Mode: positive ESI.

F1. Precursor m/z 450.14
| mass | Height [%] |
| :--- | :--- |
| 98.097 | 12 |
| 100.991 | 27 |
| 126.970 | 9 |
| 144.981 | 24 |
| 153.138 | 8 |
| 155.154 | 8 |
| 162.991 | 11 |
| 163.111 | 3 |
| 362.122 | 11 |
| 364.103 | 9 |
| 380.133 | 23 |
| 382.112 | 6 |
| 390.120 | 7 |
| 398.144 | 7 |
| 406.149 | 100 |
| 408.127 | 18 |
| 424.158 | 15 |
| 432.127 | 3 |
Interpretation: Fragments with one fitting formula: 155.154 C9H19N2+, 153.138 C9H17N2+, 98.097 C6H12N+. Eluted at 5.8 min.

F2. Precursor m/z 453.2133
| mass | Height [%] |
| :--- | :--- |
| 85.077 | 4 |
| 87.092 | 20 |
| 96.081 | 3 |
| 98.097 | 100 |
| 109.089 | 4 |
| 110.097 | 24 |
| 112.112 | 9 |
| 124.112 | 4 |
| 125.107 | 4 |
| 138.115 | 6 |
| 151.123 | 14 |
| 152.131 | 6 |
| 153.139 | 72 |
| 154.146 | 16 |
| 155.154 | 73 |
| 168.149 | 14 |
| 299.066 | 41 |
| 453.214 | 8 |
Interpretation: Fragments with one fitting formula: 155.154 C9H19N2+, 153.139 C9H17N2+, 151.123 C9H15N2+, 112.112 C7H14N+, 110.097 C7H12N+, 98.097 C6H12N+, 87.092 C4H11N2+. Eluted at 5.8 min.

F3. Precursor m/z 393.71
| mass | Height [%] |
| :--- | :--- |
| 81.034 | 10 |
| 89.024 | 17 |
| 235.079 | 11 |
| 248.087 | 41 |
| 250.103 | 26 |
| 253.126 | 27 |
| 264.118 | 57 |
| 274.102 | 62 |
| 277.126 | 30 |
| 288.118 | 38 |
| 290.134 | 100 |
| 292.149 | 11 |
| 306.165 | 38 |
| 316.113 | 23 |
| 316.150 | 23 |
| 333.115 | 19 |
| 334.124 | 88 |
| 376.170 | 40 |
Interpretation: Fragments with one fitting formula: 89.024 C3H5O3+, 81.034 C5H5O+. Eluted at 5.8 min.

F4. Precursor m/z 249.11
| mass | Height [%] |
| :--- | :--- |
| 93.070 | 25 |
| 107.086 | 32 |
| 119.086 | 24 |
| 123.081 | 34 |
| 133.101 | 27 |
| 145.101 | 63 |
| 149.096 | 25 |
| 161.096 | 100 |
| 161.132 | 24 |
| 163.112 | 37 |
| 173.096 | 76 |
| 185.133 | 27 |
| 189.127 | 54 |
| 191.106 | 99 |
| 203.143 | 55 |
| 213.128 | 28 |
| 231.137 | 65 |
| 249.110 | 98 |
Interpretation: Fragments with one fitting formula: 133.101 C10H13+, 123.081 C8H11O+, 119.086 C9H11+, 107.086 C8H11+, 93.070 C7H9+. Eluted at 5.9 min.

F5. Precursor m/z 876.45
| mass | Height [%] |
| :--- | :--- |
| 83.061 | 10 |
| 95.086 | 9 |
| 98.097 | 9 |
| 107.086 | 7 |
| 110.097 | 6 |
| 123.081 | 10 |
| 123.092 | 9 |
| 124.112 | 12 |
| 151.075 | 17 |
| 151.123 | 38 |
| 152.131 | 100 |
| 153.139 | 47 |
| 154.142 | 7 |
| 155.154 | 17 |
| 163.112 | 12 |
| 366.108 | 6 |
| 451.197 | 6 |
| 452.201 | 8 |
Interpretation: Tentative composition C47H63N4O12+. What was isolated is the M+1 isotope of that ion. (p = 0.75). Eluted at 5.9 min.

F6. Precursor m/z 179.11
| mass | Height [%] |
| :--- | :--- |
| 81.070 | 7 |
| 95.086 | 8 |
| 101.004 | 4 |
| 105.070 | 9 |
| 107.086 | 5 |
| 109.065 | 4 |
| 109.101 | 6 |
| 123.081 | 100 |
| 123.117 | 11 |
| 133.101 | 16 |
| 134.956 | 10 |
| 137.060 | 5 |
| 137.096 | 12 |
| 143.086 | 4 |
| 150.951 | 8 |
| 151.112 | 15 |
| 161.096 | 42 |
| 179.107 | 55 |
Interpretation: No confident match or formula. Eluted at 5.9 min.

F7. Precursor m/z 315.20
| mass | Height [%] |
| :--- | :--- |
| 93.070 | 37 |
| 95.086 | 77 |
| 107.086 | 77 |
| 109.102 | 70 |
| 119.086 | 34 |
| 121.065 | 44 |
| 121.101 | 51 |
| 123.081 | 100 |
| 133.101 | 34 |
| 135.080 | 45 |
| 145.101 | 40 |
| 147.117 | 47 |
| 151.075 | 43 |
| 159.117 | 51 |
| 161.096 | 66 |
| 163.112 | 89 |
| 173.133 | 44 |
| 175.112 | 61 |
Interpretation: Fragments with one fitting formula: 121.101 C9H13+, 109.102 C8H13+, 107.086 C8H11+, 95.086 C7H11+, 93.070 C7H9+. Eluted at 5.9 min.

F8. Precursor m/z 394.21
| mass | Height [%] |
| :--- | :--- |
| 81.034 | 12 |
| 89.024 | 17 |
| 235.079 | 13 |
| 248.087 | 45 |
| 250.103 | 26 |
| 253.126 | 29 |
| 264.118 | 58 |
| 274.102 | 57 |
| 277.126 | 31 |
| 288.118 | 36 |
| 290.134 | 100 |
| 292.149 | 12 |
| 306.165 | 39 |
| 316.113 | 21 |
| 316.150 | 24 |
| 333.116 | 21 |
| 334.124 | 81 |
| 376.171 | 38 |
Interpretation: Fragments with one fitting formula: 89.024 C3H5O3+, 81.034 C5H5O+. Eluted at 5.9 min.

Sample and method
Instrument: Q Exactive
Method: Q Exactive
Run type: standard
Dose: 10 uM
Material: mixture of 137 standard compounds
Data set: 137 Standarts QE No Background
Tags: Calibration Curve, 137 Standards
